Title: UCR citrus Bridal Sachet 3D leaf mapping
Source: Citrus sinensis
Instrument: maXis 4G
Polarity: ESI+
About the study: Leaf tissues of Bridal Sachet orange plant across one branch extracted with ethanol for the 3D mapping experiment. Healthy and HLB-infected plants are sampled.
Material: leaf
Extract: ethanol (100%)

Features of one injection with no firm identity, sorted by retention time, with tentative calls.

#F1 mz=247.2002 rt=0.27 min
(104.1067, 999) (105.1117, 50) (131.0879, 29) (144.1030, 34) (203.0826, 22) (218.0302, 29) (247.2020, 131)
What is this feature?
Formula candidates: C12H27N2O3+ (score 0.12, explains 36%). Small ions: 104.1067 C5H14NO+.

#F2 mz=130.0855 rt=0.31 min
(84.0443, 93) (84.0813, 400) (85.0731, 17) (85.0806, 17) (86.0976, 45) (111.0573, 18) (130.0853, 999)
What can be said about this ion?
[M+H]+ of C6H11NO2; best candidate, uncertain: Pipecolic acid, O=C(O)C1CCCCN1. Likely class: Carboxylic acids and derivatives.
Chance of each structure for C6H11NO2 [M+H]+: Pipecolic acid, O=C(O)C1CCCCN1, p=0.68 | other, p=0.32
Annotated peaks: 84.0443 C4H6NO+ | 84.0813 C5H10N+ | 86.0976 C5H12N+ | 130.0853 precursor

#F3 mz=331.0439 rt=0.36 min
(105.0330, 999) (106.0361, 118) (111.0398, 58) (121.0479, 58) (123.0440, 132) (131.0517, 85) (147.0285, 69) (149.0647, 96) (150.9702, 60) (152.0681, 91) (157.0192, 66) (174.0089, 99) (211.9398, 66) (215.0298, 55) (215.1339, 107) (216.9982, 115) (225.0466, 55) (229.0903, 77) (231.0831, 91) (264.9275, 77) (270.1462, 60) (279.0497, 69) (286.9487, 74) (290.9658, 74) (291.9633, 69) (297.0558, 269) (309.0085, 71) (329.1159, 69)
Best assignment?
Precursor loses H2S to 297.0558.

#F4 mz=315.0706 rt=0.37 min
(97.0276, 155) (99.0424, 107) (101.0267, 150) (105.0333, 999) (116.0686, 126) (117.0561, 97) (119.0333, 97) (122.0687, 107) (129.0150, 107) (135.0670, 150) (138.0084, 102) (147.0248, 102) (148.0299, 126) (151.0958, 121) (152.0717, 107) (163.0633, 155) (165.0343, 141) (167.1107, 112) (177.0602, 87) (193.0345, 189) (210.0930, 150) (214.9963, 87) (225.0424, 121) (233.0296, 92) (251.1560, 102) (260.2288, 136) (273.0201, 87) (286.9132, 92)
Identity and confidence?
Ion formula probably C14H11N4O5+. This scan alone may not settle the call.
Annotated peaks: 97.0276 C5H5O2+ | 105.0333 C7H5O+ | 135.0670 C6H7N4+ | 193.0345 C7H5N4O3+ | 233.0296 C9H5N4O4+

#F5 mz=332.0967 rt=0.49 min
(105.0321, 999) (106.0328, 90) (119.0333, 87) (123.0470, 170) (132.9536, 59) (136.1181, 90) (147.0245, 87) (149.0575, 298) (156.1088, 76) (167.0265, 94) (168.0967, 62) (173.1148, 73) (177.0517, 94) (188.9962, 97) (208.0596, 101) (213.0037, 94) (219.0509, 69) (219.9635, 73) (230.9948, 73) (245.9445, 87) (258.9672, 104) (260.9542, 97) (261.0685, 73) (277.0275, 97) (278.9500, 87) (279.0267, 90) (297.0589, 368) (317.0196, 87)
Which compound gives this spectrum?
C13H18NO9+; most likely C13H14O9 as [M+NH4]+. No structure assigned. This scan alone may not settle the call.
Chance of each structure for C13H14O9 [M+NH4]+: 2-benzoyloxy-3,4,5-trihydroxyhexanedioic acid, O=C(OC(C(=O)O)C(O)C(O)C(O)C(=O)O)c1ccccc1, p=0.45 | O=C(OC(C(O)C(=O)O)C(O)C(O)C(=O)O)c1ccccc1 (in silico), p=0.04 | other, p=0.51
Annotated peaks: 105.0321 C7H5O+ | 119.0333 C4H7O4+ | 208.0596 C10H10NO4+ | 213.0037 C8H5O7+ | 219.0509 C8H11O7+ | 297.0589 C13H13O8+

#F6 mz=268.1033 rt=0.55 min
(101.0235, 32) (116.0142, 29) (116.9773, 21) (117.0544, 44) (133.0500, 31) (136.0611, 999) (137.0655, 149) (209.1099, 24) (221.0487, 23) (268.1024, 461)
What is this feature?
[M+H]+ of C10H13N5O4, probably Adenosine, Nc1ncnc2c1ncn2C1OC(CO)C(O)C1O.
Chance of each structure for C10H13N5O4 [M+H]+: Adenosine, Nc1ncnc2c1ncn2C1OC(CO)C(O)C1O, p=0.78 | other, p=0.22
Annotated peaks: 117.0544 C5H9O3+ | 136.0611 C5H6N5+ protonated adenine | 268.1024 precursor

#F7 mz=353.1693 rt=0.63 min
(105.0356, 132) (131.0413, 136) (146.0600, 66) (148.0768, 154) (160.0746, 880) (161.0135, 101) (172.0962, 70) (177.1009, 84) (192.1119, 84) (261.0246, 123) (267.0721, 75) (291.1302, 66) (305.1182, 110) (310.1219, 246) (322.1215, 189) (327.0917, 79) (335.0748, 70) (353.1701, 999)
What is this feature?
Composition C17H25N2O6+; not identified further. This scan alone may not settle the call.

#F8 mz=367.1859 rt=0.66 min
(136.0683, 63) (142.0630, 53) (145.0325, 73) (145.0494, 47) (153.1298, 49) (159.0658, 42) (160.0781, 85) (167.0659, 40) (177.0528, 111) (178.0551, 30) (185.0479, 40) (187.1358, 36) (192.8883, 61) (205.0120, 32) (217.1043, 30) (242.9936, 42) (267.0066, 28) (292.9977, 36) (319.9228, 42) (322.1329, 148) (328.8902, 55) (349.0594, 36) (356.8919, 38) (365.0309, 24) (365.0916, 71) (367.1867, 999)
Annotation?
Composition C18H27N2O6+; not identified further. This scan alone may not settle the call.
